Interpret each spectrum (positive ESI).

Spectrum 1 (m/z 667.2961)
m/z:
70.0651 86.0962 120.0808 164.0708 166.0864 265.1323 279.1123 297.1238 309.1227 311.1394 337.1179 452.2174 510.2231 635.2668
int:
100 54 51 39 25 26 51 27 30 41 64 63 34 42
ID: Tentative composition C34H43N4O10+. (p = 0.69). tR 4.4 min.
Fragment ions: 70.0651 = C4H8N+ | 86.0962 = C5H12N+ | 120.0808 = C8H10N+ | 164.0708 = C9H10NO2+ | 166.0864 = C9H12NO2+ | 265.1323 = C17H17N2O+ | 279.1123 = C17H15N2O2+ | 297.1238 = C17H17N2O3+ | 309.1227 = C18H17N2O3+ | 311.1394 = C18H19N2O3+ | 337.1179 = C19H17N2O4+ | 452.2174 = C25H30N3O5+ | 510.2231 = C27H32N3O7+

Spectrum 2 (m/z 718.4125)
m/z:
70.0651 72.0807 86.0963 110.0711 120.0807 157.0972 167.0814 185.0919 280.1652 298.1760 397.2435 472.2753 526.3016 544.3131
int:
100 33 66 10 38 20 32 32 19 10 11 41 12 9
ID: Likely formula C35H55N7O9 ([M+H]+, ion C35H56N7O9+). (p = 0.73). tR 4.5 min.
Fragment ions: 70.0651 = C4H8N+ | 72.0807 = C4H10N+ | 86.0963 = C5H12N+ | 110.0711 = C5H8N3+ | 120.0807 = C8H10N+ | 157.0972 = C7H13N2O2+ | 167.0814 = C8H11N2O2+ | 185.0919 = C8H13N2O3+ | 280.1652 = C14H22N3O3+ | 298.1760 = C14H24N3O4+ | 472.2753 = C21H38N5O7+ | 544.3131 = C28H42N5O6+

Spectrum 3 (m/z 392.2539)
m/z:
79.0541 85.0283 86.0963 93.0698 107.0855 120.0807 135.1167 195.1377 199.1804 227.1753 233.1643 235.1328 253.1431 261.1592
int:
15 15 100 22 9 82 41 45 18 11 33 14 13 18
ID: Tentatively Leu-Phe-Ile, CCC(C)C(NC(=O)C(Cc1ccccc1)NC(=O)C(N)CC(C)C)C(=O)O or a related isomer (C21H33N3O4, [M+H]+). A better scan would help confirm this. (p = 0.52). tR 4.6 min.
Ranked candidates for C21H33N3O4 [M+H]+: Ile-Phe-Ile, CCC(C)C(N)C(=O)NC(Cc1ccccc1)C(=O)NC(C(=O)O)C(C)CC: 0.08 | Leu-Phe-Ile, CCC(C)C(NC(=O)C(Cc1ccccc1)NC(=O)C(N)CC(C)C)C(=O)O: 0.06 | Leu-Phe-Leu, CC(C)CC(N)C(=O)NC(Cc1ccccc1)C(=O)NC(CC(C)C)C(=O)O: 0.04 | none of these: 0.82
Fragment ions: 79.0541 = C6H7+ | 85.0283 = C4H5O2+ | 86.0963 = C5H12N+ | 93.0698 = C7H9+ | 107.0855 = C8H11+ | 120.0807 = C8H10N+ | 135.1167 = C10H15+ | 195.1377 = C12H19O2+ | 199.1804 = C11H23N2O+ | 227.1753 = C12H23N2O2+ | 233.1643 = C14H21N2O+ | 235.1328 = C14H19O3+ | 253.1431 = C14H21O4+ | 261.1592 = C15H21N2O2+

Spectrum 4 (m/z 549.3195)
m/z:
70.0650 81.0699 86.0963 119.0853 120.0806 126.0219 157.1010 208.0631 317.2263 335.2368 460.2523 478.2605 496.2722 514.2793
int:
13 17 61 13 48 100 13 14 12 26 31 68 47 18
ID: Likely formula C26H45NO8S ([M+NH4]+, ion C26H49N2O8S+). (p = 0.81). tR 4.9 min.
Ranked candidates for C26H45NO8S [M+NH4]+: CC(CCC(=O)NCCS(=O)(=O)O)C1CCC2(O)C3C(O)CC4CC(O)CC(O)C4(C)C3CCC12C: 0.07 | CC(CCC(=O)NCCS(=O)(=O)O)C1CCC2C3C(O)CC4C(O)C(O)CCC4(C)C3CC(O)C12C: 0.04 | none of these: 0.89
Fragment ions: 70.0650 = C4H8N+ | 81.0699 = C6H9+ | 86.0963 = C5H12N+ | 119.0853 = C9H11+ | 120.0806 = C8H10N+ | 126.0219 = C2H8NO3S+ | 157.1010 = C12H13+ | 208.0631 = C7H14NO4S+ | 317.2263 = C16H33N2O2S+ | 460.2523 = C26H38NO4S+ (H11NO4 lost) | 478.2605 = C26H40NO5S+ (H9NO3 lost) | 496.2722 = C26H42NO6S+ (2 H2O + NH3 lost)

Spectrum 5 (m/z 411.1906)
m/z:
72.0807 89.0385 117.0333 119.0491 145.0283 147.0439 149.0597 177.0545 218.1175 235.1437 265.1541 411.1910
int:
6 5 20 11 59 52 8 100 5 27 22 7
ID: [M+H]+ of C23H26N2O5, probably COc1cc(C=CC(=O)NCCCCNC(=O)C=Cc2ccc(O)cc2)ccc1O. (p = 0.73). tR 4.7 min.
Ranked candidates for C23H26N2O5 [M+H]+: COc1cc(C=CC(=O)NCCCCNC(=O)C=Cc2ccc(O)cc2)ccc1O: 0.73 | Coumaroyl feruloylputrescine, COc1cc(C=CC(=O)N(CCCCN)C(=O)C=Cc2ccc(O)cc2)ccc1O: 0.04 | none of these: 0.23
Fragment ions: 72.0807 = C4H10N+ | 89.0385 = C7H5+ | 117.0333 = C8H5O+ | 119.0491 = C8H7O+ | 145.0283 = C9H5O2+ | 147.0439 = C9H7O2+ coumaroyl acylium | 149.0597 = C9H9O2+ | 177.0545 = C10H9O3+ feruloyl acylium | 218.1175 = C13H16NO2+ | 235.1437 = C13H19N2O2+ | 265.1541 = C14H21N2O3+ | 411.1910 = C23H27N2O5+ precursor

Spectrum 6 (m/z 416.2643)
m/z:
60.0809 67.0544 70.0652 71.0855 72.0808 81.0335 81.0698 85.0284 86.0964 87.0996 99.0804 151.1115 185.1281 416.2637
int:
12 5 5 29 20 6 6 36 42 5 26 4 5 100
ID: A weak lead: CAR 14:2;O3, C21H37NO7, [M+H]+. (p = 0.57). tR 4.4 min.
Fragment ions: 60.0809 = C3H10N+ | 67.0544 = C5H7+ | 70.0652 = C4H8N+ | 71.0855 = C5H11+ | 72.0808 = C4H10N+ | 81.0335 = C5H5O+ | 81.0698 = C6H9+ | 85.0284 = C4H5O2+ | 86.0964 = C5H12N+ | 99.0804 = C6H11O+ | 151.1115 = C10H15O+ | 416.2637 = C21H38NO7+ precursor

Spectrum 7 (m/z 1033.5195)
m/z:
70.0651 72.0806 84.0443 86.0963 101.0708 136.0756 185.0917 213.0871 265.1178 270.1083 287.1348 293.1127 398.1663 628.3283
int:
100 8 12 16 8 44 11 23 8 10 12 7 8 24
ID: Likely formula C47H72N10O16 ([M+H]+, ion C47H73N10O16+). (p = 0.89). tR 4.4 min.
Fragment ions: 70.0651 = C4H8N+ | 72.0806 = C4H10N+ | 84.0443 = C4H6NO+ | 86.0963 = C5H12N+ | 101.0708 = C4H9N2O+ | 136.0756 = C8H10NO+ | 185.0917 = C8H13N2O3+ | 213.0871 = C9H13N2O4+ | 265.1178 = C13H17N2O4+ | 270.1083 = C11H16N3O5+ | 287.1348 = C11H19N4O5+ | 293.1127 = C14H17N2O5+

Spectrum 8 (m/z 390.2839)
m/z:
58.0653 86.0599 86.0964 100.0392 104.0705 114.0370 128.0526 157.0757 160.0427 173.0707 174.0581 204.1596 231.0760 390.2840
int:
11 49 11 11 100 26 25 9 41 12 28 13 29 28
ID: Tentative composition C20H40NO6+. A better scan would help confirm this. (p = 0.72). tR 4.9 min.
Fragment ions: 58.0653 = C3H8N+ | 86.0599 = C4H8NO+ | 86.0964 = C5H12N+ | 100.0392 = C4H6NO2+ | 104.0705 = C4H10NO2+ | 204.1596 = C10H22NO3+ | 390.2840 = C20H40NO6+ precursor

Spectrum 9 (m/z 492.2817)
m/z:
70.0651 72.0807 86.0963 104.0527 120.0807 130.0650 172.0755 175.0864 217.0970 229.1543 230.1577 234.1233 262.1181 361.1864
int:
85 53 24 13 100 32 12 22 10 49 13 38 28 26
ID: Likely formula C24H37N5O6 ([M+H]+, ion C24H38N5O6+). A better scan would help confirm this. (p = 0.90). tR 4.5 min.
Ranked candidates for C24H37N5O6 [M+H]+: CC(C)CC(NC(=O)C(NC(=O)C(Cc1ccccc1)NC(=O)C(N)CC(N)=O)C(C)C)C(=O)O (in silico): 0.11 | CCC(C)C(NC(=O)C(NC(=O)C(Cc1ccccc1)NC(=O)C(N)CC(N)=O)C(C)C)C(=O)O (in silico): 0.04 | none of these: 0.85
Fragment ions: 70.0651 = C4H8N+ | 72.0807 = C4H10N+ | 86.0963 = C5H12N+ | 120.0807 = C8H10N+ | 130.0650 = C9H8N+ | 172.0755 = C11H10NO+ | 175.0864 = C10H11N2O+ | 217.0970 = C12H13N2O2+ | 229.1543 = C11H21N2O3+ | 234.1233 = C12H16N3O2+ | 262.1181 = C13H16N3O3+ | 361.1864 = C18H25N4O4+

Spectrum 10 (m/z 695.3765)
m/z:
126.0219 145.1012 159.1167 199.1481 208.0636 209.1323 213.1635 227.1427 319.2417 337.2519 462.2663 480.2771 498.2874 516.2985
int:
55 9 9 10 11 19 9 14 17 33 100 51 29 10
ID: Ion formula C32H59N2O12S+; adduct and structure open. (p = 0.92). tR 5.2 min.
Fragment ions: 126.0219 = C2H8NO3S+ | 145.1012 = C11H13+ | 159.1167 = C12H15+ | 199.1481 = C15H19+ | 208.0636 = C7H14NO4S+ | 213.1635 = C16H21+ | 227.1427 = C16H19O+ | 498.2874 = C26H44NO6S+ | 516.2985 = C26H46NO7S+

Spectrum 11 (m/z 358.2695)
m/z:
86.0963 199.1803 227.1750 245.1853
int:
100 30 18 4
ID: Likely formula C18H35N3O4 ([M+H]+, ion C18H36N3O4+). (p = 0.99). tR 4.4 min.
Ranked candidates for C18H35N3O4 [M+H]+: Leu-leu-leu, CC(C)CC(N)C(=O)NC(CC(C)C)C(=O)NC(CC(C)C)C(=O)O: 0.15 | Ile-Ile-Ile, CCC(C)C(N)C(=O)NC(C(=O)NC(C(=O)O)C(C)CC)C(C)CC: 0.04 | none of these: 0.81
Fragment ions: 86.0963 = C5H12N+ | 199.1803 = C11H23N2O+ | 227.1750 = C12H23N2O2+ | 245.1853 = C12H25N2O3+

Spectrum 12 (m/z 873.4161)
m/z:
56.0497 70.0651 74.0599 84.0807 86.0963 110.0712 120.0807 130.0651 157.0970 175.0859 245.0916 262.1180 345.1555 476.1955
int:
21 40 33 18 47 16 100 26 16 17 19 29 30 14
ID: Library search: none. No confident formula. Fragments with one fitting formula: 157.0970 C7H13N2O2+, 130.0651 C9H8N+, 120.0807 C8H10N+, 110.0712 C5H8N3+, 86.0963 C5H12N+, 84.0807 C5H10N+, 74.0599 C3H8NO+, 70.0651 C4H8N+, 56.0497 C3H6N+. Commonly read as 130.0651 (indole methylene), 120.0807 (phenylalanine immonium), 110.0712 (histidine immonium), though other structures fit. tR 4.8 min.

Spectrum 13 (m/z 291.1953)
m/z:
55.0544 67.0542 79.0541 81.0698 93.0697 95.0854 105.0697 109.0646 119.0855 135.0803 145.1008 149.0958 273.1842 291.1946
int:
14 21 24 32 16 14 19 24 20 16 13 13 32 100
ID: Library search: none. No confident formula. Precursor loses H2O to 273.1842. Fragments with one fitting formula: 149.0958 C10H13O+, 145.1008 C11H13+, 135.0803 C9H11O+, 119.0855 C9H11+, 109.0646 C7H9O+, 105.0697 C8H9+, 95.0854 C7H11+, 93.0697 C7H9+, 81.0698 C6H9+, 79.0541 C6H7+, 67.0542 C5H7+, 55.0544 C4H7+. tR 4.8 min.

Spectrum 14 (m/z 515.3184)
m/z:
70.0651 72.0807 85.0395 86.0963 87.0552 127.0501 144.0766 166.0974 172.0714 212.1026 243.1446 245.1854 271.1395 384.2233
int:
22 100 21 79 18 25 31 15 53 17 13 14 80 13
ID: Likely formula C23H42N6O7 ([M+H]+, ion C23H43N6O7+). (p = 0.88). tR 4.3 min.
Fragment ions: 70.0651 = C4H8N+ | 72.0807 = C4H10N+ | 85.0395 = C3H5N2O+ | 86.0963 = C5H12N+ | 87.0552 = C3H7N2O+ | 127.0501 = C5H7N2O2+ | 144.0766 = C5H10N3O2+ | 166.0974 = C8H12N3O+ | 172.0714 = C6H10N3O3+ | 212.1026 = C9H14N3O3+ | 243.1446 = C10H19N4O3+ | 245.1854 = C12H25N2O3+ | 271.1395 = C11H19N4O4+ | 384.2233 = C17H30N5O5+

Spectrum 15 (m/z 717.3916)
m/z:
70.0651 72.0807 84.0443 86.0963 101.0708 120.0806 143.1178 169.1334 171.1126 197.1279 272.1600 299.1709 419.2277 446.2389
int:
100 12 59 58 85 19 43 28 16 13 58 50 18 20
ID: Likely formula C34H52N8O9 ([M+H]+, ion C34H53N8O9+). (p = 0.73). tR 4.5 min.
Fragment ions: 70.0651 = C4H8N+ | 72.0807 = C4H10N+ | 84.0443 = C4H6NO+ | 86.0963 = C5H12N+ | 101.0708 = C4H9N2O+ | 120.0806 = C8H10N+ | 143.1178 = C7H15N2O+ | 169.1334 = C9H17N2O+ | 171.1126 = C8H15N2O2+ | 197.1279 = C10H17N2O2+ | 272.1600 = C12H22N3O4+ | 299.1709 = C13H23N4O4+

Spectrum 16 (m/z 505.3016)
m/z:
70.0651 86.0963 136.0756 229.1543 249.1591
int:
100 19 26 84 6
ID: Tentatively CCC(C)C(NC(=O)C1CCCN1C(=O)C(NC(=O)C(N)Cc1ccc(O)cc1)C(C)CC)C(=O)O or a related isomer (C26H40N4O6, [M+H]+). (p = 0.53). tR 4.3 min.
Fragment ions: 70.0651 = C4H8N+ | 86.0963 = C5H12N+ | 136.0756 = C8H10NO+ | 229.1543 = C11H21N2O3+ | 249.1591 = C14H21N2O2+

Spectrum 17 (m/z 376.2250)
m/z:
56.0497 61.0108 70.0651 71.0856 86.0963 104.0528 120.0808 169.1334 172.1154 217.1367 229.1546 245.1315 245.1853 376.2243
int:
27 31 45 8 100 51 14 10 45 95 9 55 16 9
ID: Likely formula C17H33N3O4S ([M+H]+, ion C17H34N3O4S+). A better scan would help confirm this. (p = 0.74). tR 4.4 min.
Fragment ions: 56.0497 = C3H6N+ | 61.0108 = C2H5S+ | 70.0651 = C4H8N+ | 71.0856 = C5H11+ | 86.0963 = C5H12N+ | 104.0528 = C4H10NS+ | 120.0808 = C8H10N+ | 169.1334 = C9H17N2O+ | 172.1154 = C9H18NS+ | 217.1367 = C10H21N2OS+ | 229.1546 = C11H21N2O3+ | 245.1315 = C11H21N2O2S+ | 245.1853 = C12H25N2O3+ | 376.2243 = C17H34N3O4S+ precursor

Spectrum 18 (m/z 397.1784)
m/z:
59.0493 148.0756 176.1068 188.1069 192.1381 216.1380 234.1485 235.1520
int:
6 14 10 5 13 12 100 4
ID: Tentative composition C19H29N2O5S+. (p = 0.56). tR 4.8 min.
Fragment ions: 59.0493 = C3H7O+ | 148.0756 = C9H10NO+ | 176.1068 = C11H14NO+ | 188.1069 = C12H14NO+ | 192.1381 = C12H18NO+ | 216.1380 = C14H18NO+ | 234.1485 = C14H20NO2+

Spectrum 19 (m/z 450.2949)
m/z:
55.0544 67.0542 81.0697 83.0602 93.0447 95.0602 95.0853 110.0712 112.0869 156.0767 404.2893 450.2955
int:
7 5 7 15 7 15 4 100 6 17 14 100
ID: Likely formula C24H39N3O5 ([M+H]+, ion C24H40N3O5+). (p = 0.78). tR 4.9 min.
Fragment ions: 55.0544 = C4H7+ | 67.0542 = C5H7+ | 81.0697 = C6H9+ | 83.0602 = C4H7N2+ | 93.0447 = C5H5N2+ | 95.0602 = C5H7N2+ | 95.0853 = C7H11+ | 110.0712 = C5H8N3+ | 112.0869 = C5H10N3+ | 156.0767 = C6H10N3O2+ | 404.2893 = C23H38N3O3+ (CH2O2 lost) | 450.2955 = C24H40N3O5+ precursor

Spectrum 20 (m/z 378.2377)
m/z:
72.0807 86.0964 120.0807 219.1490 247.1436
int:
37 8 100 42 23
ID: Tentatively Phe-Leu-Val, CC(C)CC(NC(=O)C(N)Cc1ccccc1)C(=O)NC(C(=O)O)C(C)C or a related isomer (C20H31N3O4, [M+H]+). (p = 0.53). tR 4.4 min.
Fragment ions: 72.0807 = C4H10N+ | 86.0964 = C5H12N+ | 120.0807 = C8H10N+ | 219.1490 = C13H19N2O+ | 247.1436 = C14H19N2O2+

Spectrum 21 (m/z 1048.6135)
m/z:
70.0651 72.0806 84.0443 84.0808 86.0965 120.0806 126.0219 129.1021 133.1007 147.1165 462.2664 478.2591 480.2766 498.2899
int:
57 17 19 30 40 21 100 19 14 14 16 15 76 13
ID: Tentative composition C52H94N3O14S2+. This ion alone may not settle the call. (p = 0.90). tR 5.2 min.
Fragment ions: 70.0651 = C4H8N+ | 72.0806 = C4H10N+ | 84.0443 = C4H6NO+ | 84.0808 = C5H10N+ | 86.0965 = C5H12N+ | 120.0806 = C8H10N+ | 126.0219 = C2H8NO3S+ | 129.1021 = C6H13N2O+ | 133.1007 = C10H13+ | 147.1165 = C11H15+ | 480.2766 = C26H42NO5S+

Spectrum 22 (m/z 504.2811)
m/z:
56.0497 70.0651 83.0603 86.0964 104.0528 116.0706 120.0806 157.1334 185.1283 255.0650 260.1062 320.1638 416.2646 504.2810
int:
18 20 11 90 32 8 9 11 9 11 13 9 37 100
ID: Likely formula C25H37N5O6 ([M+H]+, ion C25H38N5O6+). A better scan would help confirm this. (p = 0.86). tR 4.4 min.
Ranked candidates for C25H37N5O6 [M+H]+: CCC(C)C(NC(=O)CN)C(=O)NC(Cc1ccccc1)C(=O)N1CCCC1C(=O)NC(C)C(=O)O (in silico): 0.15 | none of these: 0.85
Fragment ions: 56.0497 = C3H6N+ | 70.0651 = C4H8N+ | 83.0603 = C4H7N2+ | 86.0964 = C5H12N+ | 116.0706 = C5H10NO2+ | 120.0806 = C8H10N+ | 157.1334 = C8H17N2O+ | 185.1283 = C9H17N2O2+ | 255.0650 = C15H11O4+ | 260.1062 = C18H14NO+ | 416.2646 = C22H34N5O3+ (C3H4O3 lost) | 504.2810 = C25H38N5O6+ precursor

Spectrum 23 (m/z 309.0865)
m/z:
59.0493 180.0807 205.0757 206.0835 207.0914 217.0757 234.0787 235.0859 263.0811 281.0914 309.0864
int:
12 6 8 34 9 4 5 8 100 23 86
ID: [M+H]+ of C17H12N2O4, probably Flazin, O=C(O)c1cc2c([nH]c3ccccc32)c(-c2ccc(CO)o2)n1. (p = 0.71). tR 5.0 min.
Ranked candidates for C17H12N2O4 [M+H]+: Flazin, O=C(O)c1cc2c([nH]c3ccccc32)c(-c2ccc(CO)o2)n1: 0.71 | none of these: 0.29
Fragment ions: 180.0807 = C13H10N+ | 205.0757 = C14H9N2+ | 206.0835 = C14H10N2+• | 207.0914 = C14H11N2+ | 217.0757 = C15H9N2+ (C2H4O4 lost) | 235.0859 = C15H11N2O+ (C2H2O3 lost) | 263.0811 = C16H11N2O2+ (CH2O2 lost) | 281.0914 = C16H13N2O3+ (CO lost) | 309.0864 = C17H13N2O4+ precursor

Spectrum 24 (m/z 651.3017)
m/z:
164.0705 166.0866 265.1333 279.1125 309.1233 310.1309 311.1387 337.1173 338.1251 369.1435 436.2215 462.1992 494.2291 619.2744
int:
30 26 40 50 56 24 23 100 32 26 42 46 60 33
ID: Likely formula C34H42N4O9 ([M+H]+, ion C34H43N4O9+). (p = 0.77). tR 4.9 min.
Fragment ions: 164.0705 = C9H10NO2+ | 166.0866 = C9H12NO2+ | 265.1333 = C17H17N2O+ | 279.1125 = C17H15N2O2+ | 309.1233 = C18H17N2O3+ | 310.1309 = C18H18N2O3+• | 311.1387 = C18H19N2O3+ | 337.1173 = C19H17N2O4+ | 338.1251 = C19H18N2O4+• | 369.1435 = C20H21N2O5+ | 436.2215 = C25H30N3O4+ | 462.1992 = C23H30N2O8+• | 494.2291 = C27H32N3O6+ | 619.2744 = C33H39N4O8+ (CH4O lost)

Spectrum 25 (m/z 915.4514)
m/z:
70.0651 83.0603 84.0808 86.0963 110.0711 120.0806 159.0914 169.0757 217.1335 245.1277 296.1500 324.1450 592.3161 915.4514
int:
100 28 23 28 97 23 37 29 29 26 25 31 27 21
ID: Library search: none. No confident formula. Fragments with one fitting formula: 159.0914 C10H11N2+, 120.0806 C8H10N+, 110.0711 C5H8N3+, 86.0963 C5H12N+, 84.0808 C5H10N+, 83.0603 C4H7N2+, 70.0651 C4H8N+. Commonly read as 159.0914 (tryptophan immonium), 120.0806 (phenylalanine immonium), 110.0711 (histidine immonium), though other structures fit. tR 4.8 min.

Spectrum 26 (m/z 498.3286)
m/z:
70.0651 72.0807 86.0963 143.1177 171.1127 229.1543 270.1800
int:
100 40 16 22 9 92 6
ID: Tentatively CCC(C)C(N)C(=O)NC(C(=O)N1CCCC1C(=O)NC(C(=O)NC(C)C(=O)O)C(C)C)C(C)C or a related isomer (C24H43N5O6, [M+H]+). (p = 0.51). tR 4.5 min.
Fragment ions: 70.0651 = C4H8N+ | 72.0807 = C4H10N+ | 86.0963 = C5H12N+ | 143.1177 = C7H15N2O+ | 171.1127 = C8H15N2O2+ | 229.1543 = C11H21N2O3+ | 270.1800 = C13H24N3O3+

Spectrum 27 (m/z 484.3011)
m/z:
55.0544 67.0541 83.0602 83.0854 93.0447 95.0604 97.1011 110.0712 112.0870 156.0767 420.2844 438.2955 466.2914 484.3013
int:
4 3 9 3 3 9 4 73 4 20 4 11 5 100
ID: Likely formula C24H41N3O7 ([M+H]+, ion C24H42N3O7+). Likely class: Carboxylic acids and derivatives. A better scan would help confirm this. (p = 0.77). tR 4.7 min.
Fragment ions: 55.0544 = C4H7+ | 67.0541 = C5H7+ | 83.0602 = C4H7N2+ | 83.0854 = C6H11+ | 93.0447 = C5H5N2+ | 95.0604 = C5H7N2+ | 97.1011 = C7H13+ | 110.0712 = C5H8N3+ | 112.0870 = C5H10N3+ | 156.0767 = C6H10N3O2+ | 420.2844 = C23H38N3O4+ (CH2O2 + H2O lost) | 438.2955 = C23H40N3O5+ (CH2O2 lost) | 466.2914 = C24H40N3O6+ (H2O lost) | 484.3013 = C24H42N3O7+ precursor

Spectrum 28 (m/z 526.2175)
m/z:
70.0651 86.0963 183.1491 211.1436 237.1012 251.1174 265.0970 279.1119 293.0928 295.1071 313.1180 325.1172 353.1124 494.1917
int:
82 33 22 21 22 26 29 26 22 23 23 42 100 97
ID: Tentative composition C27H32N3O8+. (p = 0.53). tR 4.5 min.
Fragment ions: 70.0651 = C4H8N+ | 86.0963 = C5H12N+ | 183.1491 = C10H19N2O+ | 211.1436 = C11H19N2O2+ | 237.1012 = C15H13N2O+ | 251.1174 = C16H15N2O+ | 265.0970 = C16H13N2O2+ | 279.1119 = C17H15N2O2+ | 293.0928 = C17H13N2O3+ | 295.1071 = C17H15N2O3+ | 313.1180 = C17H17N2O4+ | 325.1172 = C18H17N2O4+ | 353.1124 = C19H17N2O5+ | 494.1917 = C26H28N3O7+ (CH4O lost)

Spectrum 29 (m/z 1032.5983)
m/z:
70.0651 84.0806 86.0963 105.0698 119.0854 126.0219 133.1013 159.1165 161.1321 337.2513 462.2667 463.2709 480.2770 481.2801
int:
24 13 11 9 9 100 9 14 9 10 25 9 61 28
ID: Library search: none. No confident formula. Fragments with one fitting formula: 161.1321 C12H17+, 159.1165 C12H15+, 133.1013 C10H13+, 119.0854 C9H11+, 105.0698 C8H9+, 86.0963 C5H12N+, 84.0806 C5H10N+, 70.0651 C4H8N+. Commonly read as 70.0651 (proline immonium), though other structures fit. tR 5.2 min.

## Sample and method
Organism or sample type: Mus musculus
Instrument: Q Exactive
Sample: extract: 70% methanol; material: cecum
Study: BAAT knockout mouse metabolome
